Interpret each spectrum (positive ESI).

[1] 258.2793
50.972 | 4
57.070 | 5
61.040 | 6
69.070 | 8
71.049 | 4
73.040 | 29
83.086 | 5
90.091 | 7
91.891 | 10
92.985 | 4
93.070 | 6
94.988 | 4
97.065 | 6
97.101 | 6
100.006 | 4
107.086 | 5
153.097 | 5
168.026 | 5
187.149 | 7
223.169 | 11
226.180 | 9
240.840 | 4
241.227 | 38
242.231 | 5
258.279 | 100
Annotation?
Tentative composition C16H36NO+. This scan alone may not settle the call. RT 269 s.

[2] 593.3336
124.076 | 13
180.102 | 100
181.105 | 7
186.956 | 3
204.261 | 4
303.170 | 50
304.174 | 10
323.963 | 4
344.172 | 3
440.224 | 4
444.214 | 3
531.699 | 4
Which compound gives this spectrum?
Tentatively Urobilinogen, CCC1=C(C)C(Cc2[nH]c(Cc3[nH]c(CC4NC(=O)C(C)=C4CC)c(C)c3CCC(=O)O)c(CCC(=O)O)c2C)NC1=O (C33H44N4O6, [M+H]+). Confidence 0.63. RT 269 s.
Candidates for C33H44N4O6 [M+H]+, with the chance of each: Urobilinogen, CCC1=C(C)C(Cc2[nH]c(Cc3[nH]c(CC4NC(=O)C(C)=C4CC)c(C)c3CCC(=O)O)c(CCC(=O)O)c2C)NC1=O (0.63) | CCC1=C(C)C(Cc2[nH]c(Cc3[nH]c(CC4NC(=O)C(CC)=C4C)c(C)c3CCC(=O)O)c(CCC(=O)O)c2C)NC1=O (0.06) | something else (0.31)

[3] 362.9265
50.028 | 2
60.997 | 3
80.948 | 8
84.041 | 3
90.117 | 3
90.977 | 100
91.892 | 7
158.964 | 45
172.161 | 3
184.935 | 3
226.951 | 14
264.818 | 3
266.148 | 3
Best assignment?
Reads as inorganic or metal-containing ion. Confidence 0.80. RT 270 s.

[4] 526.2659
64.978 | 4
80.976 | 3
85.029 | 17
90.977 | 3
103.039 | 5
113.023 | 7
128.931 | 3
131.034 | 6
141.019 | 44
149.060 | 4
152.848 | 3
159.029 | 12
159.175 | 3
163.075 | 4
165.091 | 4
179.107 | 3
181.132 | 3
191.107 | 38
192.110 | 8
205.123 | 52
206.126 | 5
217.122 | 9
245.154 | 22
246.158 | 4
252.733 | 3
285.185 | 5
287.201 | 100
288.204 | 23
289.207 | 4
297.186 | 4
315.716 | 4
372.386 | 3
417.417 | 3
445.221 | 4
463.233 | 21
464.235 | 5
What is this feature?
Ion C26H40NO10+, likely [M+NH4]+ of C26H36O10; structure open. Likely class: Prenol lipids. Confidence 0.87. RT 270 s.

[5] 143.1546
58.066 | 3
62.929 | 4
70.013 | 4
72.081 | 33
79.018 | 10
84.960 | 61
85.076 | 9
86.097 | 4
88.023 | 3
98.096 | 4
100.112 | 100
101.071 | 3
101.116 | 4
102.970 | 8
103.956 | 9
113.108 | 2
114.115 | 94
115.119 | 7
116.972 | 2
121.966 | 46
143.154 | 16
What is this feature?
Ion C8H19N2+, likely [M+H]+ of C8H18N2; structure open. Confidence 0.74. RT 272 s.

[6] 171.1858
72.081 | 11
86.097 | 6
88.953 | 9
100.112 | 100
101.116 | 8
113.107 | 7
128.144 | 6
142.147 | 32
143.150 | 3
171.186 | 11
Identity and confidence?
Ion C10H23N2+, likely [M+H]+ of C10H22N2; structure open. Confidence 0.88. RT 272 s.
Candidates for C10H22N2 [M+H]+, with the chance of each: N,N,N',N'-tetraethylethene-1,2-diamine, CCN(C=CN(CC)CC)CC (0.17) | something else (0.83)

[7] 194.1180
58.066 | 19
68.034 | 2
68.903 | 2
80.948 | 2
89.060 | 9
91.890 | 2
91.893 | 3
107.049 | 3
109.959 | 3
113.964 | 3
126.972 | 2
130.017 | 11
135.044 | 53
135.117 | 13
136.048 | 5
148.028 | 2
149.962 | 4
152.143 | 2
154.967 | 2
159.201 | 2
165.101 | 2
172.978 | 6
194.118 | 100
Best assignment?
Precursor loses C3H9N to 135.044. Tentative composition C11H16NO2+. Confidence 0.62. RT 273 s.
Candidates, with the chance of each: (3-carboxyphenyl)methyl-trimethylazanium, C[N+](C)(C)Cc1cccc(C(=O)O)c1 as [M]+ (0.34) | (4-carboxyphenyl)methyl-trimethylazanium, C[N+](C)(C)Cc1ccc(C(=O)O)cc1 as [M]+ (0.12) | 1,3-Benzodioxolylbutanamine, CCC(N)Cc1ccc2c(c1)OCO2 as [M+H]+ (0.05) | something else (0.49)

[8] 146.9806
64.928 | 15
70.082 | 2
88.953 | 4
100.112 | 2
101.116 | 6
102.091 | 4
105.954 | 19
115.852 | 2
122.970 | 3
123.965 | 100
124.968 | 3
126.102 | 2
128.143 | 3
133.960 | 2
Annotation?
Reads as inorganic or metal-containing ion. Confidence 0.80. RT 274 s.

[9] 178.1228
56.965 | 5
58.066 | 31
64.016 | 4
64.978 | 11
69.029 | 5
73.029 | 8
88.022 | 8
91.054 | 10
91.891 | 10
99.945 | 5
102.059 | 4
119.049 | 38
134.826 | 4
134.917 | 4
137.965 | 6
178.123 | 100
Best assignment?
Precursor loses C3H9N to 119.049. The ion is C11H16NO+. This scan alone may not settle the call. Confidence 0.98. RT 276 s.
Candidates for C11H16NO [M]+, with the chance of each: trimethyl(phenacyl)azanium, C[N+](C)(C)CC(=O)c1ccccc1 (0.23) | (2-formylphenyl)methyl-trimethylazanium, C[N+](C)(C)Cc1ccccc1C=O (0.18) | (3-formylphenyl)methyl-trimethylazanium, C[N+](C)(C)Cc1cccc(C=O)c1 (0.12) | [(E)-2-(4-hydroxyphenyl)ethenyl]-trimethylazanium, C[N+](C)(C)C=Cc1ccc(O)cc1 (0.11) | (4-formylphenyl)methyl-trimethylazanium, C[N+](C)(C)Cc1ccc(C=O)cc1 (0.04) | something else (0.32)

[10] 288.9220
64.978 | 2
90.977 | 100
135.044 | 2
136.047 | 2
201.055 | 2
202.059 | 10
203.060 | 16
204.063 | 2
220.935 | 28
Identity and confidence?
Reads as inorganic or metal-containing ion. Confidence 0.80. RT 277 s.

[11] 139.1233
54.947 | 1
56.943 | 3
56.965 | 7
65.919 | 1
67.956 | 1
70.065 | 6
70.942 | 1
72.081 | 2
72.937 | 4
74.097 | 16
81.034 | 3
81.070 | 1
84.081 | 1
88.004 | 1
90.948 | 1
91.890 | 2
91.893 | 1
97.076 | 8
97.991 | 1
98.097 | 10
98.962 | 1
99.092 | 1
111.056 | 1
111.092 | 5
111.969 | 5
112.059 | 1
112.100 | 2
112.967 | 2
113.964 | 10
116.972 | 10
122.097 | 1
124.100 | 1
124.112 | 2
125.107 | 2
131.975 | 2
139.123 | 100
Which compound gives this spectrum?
Precursor loses C2H4 to 111.092, C3H6 to 97.076. Tentative composition C8H15N2+. The call may need more than this one scan. RT 278 s.

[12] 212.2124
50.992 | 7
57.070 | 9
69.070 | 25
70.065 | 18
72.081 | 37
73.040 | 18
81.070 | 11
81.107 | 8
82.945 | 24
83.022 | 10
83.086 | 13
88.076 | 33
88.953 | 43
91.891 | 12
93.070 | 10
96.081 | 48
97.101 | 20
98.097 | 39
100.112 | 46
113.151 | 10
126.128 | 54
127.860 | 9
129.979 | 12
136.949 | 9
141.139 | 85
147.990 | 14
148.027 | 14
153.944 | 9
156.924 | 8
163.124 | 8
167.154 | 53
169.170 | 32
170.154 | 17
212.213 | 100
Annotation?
Precursor loses C2H7N to 167.154. Ion C12H26N3+, likely [M+H]+ of C12H25N3; structure open. Confidence 0.85. RT 281 s.

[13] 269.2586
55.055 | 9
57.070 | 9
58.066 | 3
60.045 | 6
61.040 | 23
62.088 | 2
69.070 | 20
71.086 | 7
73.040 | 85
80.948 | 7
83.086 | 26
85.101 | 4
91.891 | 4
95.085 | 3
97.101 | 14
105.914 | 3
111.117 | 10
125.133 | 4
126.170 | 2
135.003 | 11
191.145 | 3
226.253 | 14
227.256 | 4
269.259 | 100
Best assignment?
Precursor loses HNCO to 226.253. Ion C16H33N2O+, likely [M+H]+ of C16H32N2O; structure open. Confidence 0.80. RT 281 s.

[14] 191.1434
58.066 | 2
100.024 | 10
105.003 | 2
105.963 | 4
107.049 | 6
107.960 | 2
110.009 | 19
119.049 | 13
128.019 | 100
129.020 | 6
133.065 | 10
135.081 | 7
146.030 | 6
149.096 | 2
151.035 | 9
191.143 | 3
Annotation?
Tentative composition C13H19O+. The call may need more than this one scan. Much of the strong signal is not assigned to this ion. RT 281 s.

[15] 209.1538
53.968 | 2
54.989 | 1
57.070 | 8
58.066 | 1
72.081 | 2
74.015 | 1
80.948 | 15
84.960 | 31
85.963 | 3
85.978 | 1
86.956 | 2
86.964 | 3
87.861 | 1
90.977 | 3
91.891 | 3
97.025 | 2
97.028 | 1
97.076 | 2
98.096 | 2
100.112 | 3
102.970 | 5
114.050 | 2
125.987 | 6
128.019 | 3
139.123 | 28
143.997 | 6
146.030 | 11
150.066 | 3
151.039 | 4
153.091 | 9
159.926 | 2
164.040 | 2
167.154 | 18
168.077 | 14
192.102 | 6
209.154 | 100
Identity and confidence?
Precursor loses C4H8 to 153.091. Tentative composition C13H21O2+. The call may need more than this one scan. Much of the strong signal is not assigned to this ion. RT 285 s.

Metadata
Organism or sample type: Homo sapiens
Mass spectrometer: Q Exactive
Sample metadata: material: serum
Study: U19 T1000 Serum Untargeted Metabolomics
Tags: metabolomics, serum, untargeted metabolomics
